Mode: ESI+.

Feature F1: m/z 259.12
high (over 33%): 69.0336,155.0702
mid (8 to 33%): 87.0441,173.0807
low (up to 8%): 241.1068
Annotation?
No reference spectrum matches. Formula: undetermined. By mass alone: 87.0441 C4H7O2+, 69.0336 C4H5O+. tR 8.6 min.

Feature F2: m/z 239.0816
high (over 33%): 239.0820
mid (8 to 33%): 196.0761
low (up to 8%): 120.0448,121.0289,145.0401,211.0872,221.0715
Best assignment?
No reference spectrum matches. Formula: undetermined. tR 9.2 min.

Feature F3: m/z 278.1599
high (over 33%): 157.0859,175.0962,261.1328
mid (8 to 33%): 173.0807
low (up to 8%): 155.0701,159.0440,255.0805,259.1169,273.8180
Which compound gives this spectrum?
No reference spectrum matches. Formula: undetermined. By mass alone: 173.0807 C8H13O4+, 157.0859 C8H13O3+. tR 9.3 min.

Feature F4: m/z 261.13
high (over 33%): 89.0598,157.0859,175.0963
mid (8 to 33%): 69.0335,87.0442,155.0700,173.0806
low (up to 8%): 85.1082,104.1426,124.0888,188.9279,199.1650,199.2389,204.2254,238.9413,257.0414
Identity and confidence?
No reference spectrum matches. Formula: undetermined. By mass alone: 89.0598 C4H9O2+, 69.0335 C4H5O+. tR 9.3 min.

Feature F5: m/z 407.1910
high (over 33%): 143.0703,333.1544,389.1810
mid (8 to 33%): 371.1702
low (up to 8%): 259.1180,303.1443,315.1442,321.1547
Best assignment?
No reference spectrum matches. Formula: undetermined. By mass alone: 143.0703 C7H11O3+. tR 9.4 min.

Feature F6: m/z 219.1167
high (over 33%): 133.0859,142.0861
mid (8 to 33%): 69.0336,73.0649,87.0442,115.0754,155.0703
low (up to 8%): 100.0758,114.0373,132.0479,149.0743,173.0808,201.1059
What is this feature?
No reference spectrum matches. Formula: undetermined. By mass alone: 142.0861 C7H12NO2+, 115.0754 C6H11O2+, 87.0442 C4H7O2+, 73.0649 C4H9O+, 69.0336 C4H5O+. tR 9.5 min.

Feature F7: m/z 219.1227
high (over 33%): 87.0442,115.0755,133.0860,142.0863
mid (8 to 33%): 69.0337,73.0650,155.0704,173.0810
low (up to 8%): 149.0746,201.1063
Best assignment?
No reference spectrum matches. Formula: undetermined. By mass alone: 142.0863 C7H12NO2+, 133.0860 C6H13O3+, 115.0755 C6H11O2+, 87.0442 C4H7O2+, 73.0650 C4H9O+. tR 9.5 min.

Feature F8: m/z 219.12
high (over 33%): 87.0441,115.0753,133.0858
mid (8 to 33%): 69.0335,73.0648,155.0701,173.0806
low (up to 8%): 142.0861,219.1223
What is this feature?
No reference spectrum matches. Formula: undetermined. By mass alone: 173.0806 C8H13O4+, 142.0861 C7H12NO2+. tR 9.7 min.

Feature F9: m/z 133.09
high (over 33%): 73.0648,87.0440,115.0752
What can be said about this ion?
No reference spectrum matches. Formula: undetermined. tR 9.7 min.

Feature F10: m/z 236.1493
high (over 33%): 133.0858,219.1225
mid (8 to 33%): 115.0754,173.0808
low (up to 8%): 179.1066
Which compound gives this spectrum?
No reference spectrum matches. Formula: undetermined. By mass alone: 133.0858 C6H13O3+, 115.0754 C6H11O2+. tR 9.8 min.

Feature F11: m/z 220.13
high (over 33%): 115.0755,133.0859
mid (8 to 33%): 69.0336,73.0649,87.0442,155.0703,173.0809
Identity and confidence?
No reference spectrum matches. Formula: undetermined. By mass alone: 133.0859 C6H13O3+, 115.0755 C6H11O2+, 87.0442 C4H7O2+, 73.0649 C4H9O+, 69.0336 C4H5O+. tR 9.9 min.

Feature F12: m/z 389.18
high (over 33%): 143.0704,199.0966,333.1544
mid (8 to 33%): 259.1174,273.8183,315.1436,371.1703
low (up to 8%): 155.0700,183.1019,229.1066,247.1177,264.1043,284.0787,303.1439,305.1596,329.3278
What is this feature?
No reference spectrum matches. Formula: undetermined. By mass alone: 143.0704 C7H11O3+. tR 10.1 min.

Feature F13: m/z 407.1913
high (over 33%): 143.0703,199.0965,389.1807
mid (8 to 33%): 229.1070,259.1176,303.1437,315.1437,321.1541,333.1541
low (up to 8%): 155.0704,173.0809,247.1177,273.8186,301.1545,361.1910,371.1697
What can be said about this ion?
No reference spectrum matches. Formula: undetermined. By mass alone: 173.0809 C8H13O4+, 155.0704 C8H11O3+, 143.0703 C7H11O3+. tR 10.1 min.

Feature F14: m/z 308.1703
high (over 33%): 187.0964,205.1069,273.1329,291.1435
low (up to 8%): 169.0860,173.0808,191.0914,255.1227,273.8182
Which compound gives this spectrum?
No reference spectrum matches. Formula: undetermined. By mass alone: 173.0808 C8H13O4+. tR 10.3 min.

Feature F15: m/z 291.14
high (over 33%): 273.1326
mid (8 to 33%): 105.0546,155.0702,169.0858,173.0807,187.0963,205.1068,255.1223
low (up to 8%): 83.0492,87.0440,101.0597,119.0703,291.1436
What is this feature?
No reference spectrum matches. Formula: undetermined. By mass alone: 105.0546 C4H9O3+, 101.0597 C5H9O2+, 83.0492 C5H7O+. tR 10.3 min.

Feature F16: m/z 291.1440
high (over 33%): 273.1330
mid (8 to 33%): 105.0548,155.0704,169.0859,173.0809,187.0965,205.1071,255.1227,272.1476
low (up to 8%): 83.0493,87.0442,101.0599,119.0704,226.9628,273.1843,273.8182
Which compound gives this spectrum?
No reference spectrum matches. Formula: undetermined. By mass alone: 173.0809 C8H13O4+, 169.0859 C9H13O3+, 155.0704 C8H11O3+, 105.0548 C4H9O3+, 101.0599 C5H9O2+. tR 10.4 min.

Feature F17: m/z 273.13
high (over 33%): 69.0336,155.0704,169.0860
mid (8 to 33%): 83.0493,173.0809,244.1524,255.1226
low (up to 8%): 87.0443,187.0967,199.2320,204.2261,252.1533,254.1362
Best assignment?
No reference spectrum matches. Formula: undetermined. By mass alone: 87.0443 C4H7O2+, 83.0493 C5H7O+, 69.0336 C4H5O+. tR 10.4 min.

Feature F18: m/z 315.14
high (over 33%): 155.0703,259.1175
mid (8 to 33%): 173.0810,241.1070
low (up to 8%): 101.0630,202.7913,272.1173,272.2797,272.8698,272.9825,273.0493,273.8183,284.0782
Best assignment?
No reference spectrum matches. Formula: undetermined. By mass alone: 173.0810 C8H13O4+. tR 10.4 min.

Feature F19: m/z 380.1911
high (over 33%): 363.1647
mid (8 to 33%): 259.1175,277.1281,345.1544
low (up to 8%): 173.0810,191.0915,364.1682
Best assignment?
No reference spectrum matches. Formula: undetermined. tR 11.0 min.

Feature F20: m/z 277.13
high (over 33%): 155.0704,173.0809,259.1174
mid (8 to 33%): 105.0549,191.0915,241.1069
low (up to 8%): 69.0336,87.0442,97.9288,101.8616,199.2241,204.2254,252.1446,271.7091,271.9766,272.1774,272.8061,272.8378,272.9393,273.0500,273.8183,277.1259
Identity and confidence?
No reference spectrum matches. Formula: undetermined. By mass alone: 173.0809 C8H13O4+, 155.0704 C8H11O3+, 105.0549 C4H9O3+, 87.0442 C4H7O2+. tR 11.0 min.

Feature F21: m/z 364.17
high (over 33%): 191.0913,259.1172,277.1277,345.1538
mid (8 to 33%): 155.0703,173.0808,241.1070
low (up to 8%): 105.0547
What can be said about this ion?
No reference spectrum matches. Formula: undetermined. By mass alone: 173.0808 C8H13O4+, 155.0703 C8H11O3+. tR 11.1 min.

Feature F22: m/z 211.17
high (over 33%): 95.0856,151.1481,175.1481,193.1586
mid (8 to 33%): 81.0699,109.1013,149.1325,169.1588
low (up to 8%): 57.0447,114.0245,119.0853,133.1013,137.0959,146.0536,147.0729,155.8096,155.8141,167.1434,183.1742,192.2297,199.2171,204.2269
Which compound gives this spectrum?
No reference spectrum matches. Formula: undetermined. By mass alone: 169.1588 C11H21O+, 151.1481 C11H19+, 149.1325 C11H17+, 95.0856 C7H11+, 81.0699 C6H9+. tR 11.5 min.

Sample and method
Source given for the study: Bacteria
Mass spectrometer: LTQ Orbitrap
Preparation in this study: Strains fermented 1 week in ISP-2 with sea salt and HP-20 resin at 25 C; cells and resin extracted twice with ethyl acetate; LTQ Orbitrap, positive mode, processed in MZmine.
Study design: Spore-forming bacteria isolated from marine sediments were fermented and their ethyl acetate extracts profiled by LC-HRMS/MS. Molecular networking was used to compare secondary metabolite production between isolation locations and strains, with medium blanks as controls.
Strain: isolate KP130
Material: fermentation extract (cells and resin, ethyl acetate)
Method: LTQ Orbitrap positive mode
Medium: ISP-2 broth with sea salt
Dataset: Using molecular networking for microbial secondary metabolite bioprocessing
Tags: Actinomycetes, Bacillus
Accession: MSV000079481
